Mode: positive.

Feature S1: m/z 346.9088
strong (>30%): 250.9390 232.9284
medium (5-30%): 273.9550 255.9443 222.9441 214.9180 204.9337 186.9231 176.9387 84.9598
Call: Likely inorganic or metal-containing ion. Estimated probability 0.80. RT 0.6 min.

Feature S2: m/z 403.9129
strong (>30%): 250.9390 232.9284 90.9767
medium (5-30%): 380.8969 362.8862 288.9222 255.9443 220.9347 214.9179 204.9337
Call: Likely inorganic or metal-containing ion. Estimated probability 0.80. RT 0.6 min.

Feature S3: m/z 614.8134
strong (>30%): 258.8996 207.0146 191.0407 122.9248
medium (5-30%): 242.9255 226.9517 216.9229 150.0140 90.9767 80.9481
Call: Likely inorganic or metal-containing ion. Estimated probability 0.65. RT 0.6 min.

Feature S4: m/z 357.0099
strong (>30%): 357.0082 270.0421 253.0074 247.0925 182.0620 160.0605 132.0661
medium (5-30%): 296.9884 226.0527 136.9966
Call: Neutral losses: C2H4O2 to 296.9884. Small ions: 132.0661 C5H10NO3+. Formula: undetermined. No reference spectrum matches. RT 1.3 min.

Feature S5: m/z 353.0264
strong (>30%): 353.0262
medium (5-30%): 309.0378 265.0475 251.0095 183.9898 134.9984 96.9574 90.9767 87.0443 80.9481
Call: Likely inorganic or metal-containing ion. A better scan would help confirm this. Estimated probability 0.78. RT 4.6 min.

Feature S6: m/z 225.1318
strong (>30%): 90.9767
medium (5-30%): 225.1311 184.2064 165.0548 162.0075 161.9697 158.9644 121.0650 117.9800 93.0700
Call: Tentative composition C12H18NO3+. What was isolated is the M+1 isotope of that ion. RT 4.7 min.

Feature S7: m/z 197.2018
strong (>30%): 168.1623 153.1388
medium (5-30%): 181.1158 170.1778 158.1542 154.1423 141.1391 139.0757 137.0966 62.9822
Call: Neutral losses: C4H8 to 141.1391. Small ions: 153.1388 C9H17N2+, 141.1391 C8H17N2+. Candidate ion formulas, none certain: C12H25N2+ 0.37. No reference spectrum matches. RT 5.3 min.

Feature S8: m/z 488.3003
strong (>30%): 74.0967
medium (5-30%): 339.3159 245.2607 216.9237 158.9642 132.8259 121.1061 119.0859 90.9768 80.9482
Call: Small ions: 119.0859 C9H11+, 74.0967 C4H12N+. Formula: undetermined. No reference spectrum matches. RT 5.8 min.

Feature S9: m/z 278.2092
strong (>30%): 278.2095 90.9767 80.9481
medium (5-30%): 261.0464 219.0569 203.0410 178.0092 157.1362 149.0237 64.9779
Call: Tentative composition C15H29NNaO2+. Another ion of the same compound would help confirm this. Much of the strong signal is not assigned to this ion. RT 5.9 min.

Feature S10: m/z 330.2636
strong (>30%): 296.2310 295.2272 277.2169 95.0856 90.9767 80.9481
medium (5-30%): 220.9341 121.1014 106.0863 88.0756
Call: Tentative composition C18H36NO4+. RT 5.9 min.

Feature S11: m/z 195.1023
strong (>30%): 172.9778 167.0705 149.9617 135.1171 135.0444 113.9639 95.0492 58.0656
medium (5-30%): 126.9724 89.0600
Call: Likely formula C11H14O3 ([M+H]+, ion C11H15O3+). Estimated probability 0.83. RT 6.0 min.
Peak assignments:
  m/z 95.0492 C6H7O+
  m/z 135.0444 C8H7O2+
  m/z 167.0705 C9H11O3+

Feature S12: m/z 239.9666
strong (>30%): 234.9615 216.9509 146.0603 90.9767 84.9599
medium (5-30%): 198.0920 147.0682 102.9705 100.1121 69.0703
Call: Likely inorganic or metal-containing ion. A better scan would help confirm this. Estimated probability 0.78. RT 9.7 min.

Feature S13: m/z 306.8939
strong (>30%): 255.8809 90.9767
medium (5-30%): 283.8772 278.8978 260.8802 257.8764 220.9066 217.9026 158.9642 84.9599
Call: Likely inorganic or metal-containing ion. Estimated probability 0.80. RT 9.8 min.

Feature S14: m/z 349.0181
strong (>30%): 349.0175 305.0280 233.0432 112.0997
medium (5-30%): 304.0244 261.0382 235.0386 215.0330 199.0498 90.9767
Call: Neutral losses: CO2 to 305.0280. Formula: undetermined. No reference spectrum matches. RT 10.2 min.

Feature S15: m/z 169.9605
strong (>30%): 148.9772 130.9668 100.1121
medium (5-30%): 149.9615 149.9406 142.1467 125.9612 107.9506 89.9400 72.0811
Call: Formula: undetermined. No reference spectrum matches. RT 10.5 min.

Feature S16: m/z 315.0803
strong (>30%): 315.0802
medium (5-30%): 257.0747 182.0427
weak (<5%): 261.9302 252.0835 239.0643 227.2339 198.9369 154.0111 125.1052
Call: [M+Na]+ of C10H16N2O8, probably EDTA, O=C(O)CN(CCN(CC(=O)O)CC(=O)O)CC(=O)O. Class: Carboxylic acids and derivatives. Estimated probability 0.71. RT 11.2 min.
Peak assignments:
  m/z 154.0111 C4H5NNaO4+
  m/z 182.0427 C6H9NNaO4+
  m/z 239.0643 C8H12N2NaO5+
  m/z 257.0747 C8H14N2NaO6+
  m/z 315.0802 C10H16N2NaO8+ precursor
Chance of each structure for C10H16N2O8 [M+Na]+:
  0.71 EDTA, O=C(O)CN(CCN(CC(=O)O)CC(=O)O)CC(=O)O
  0.29 other

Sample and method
Organism: Rattus norvegicus
Instrument: Q Exactive
Sex: male
Study: Nicotine Feeding Response Metabolomics
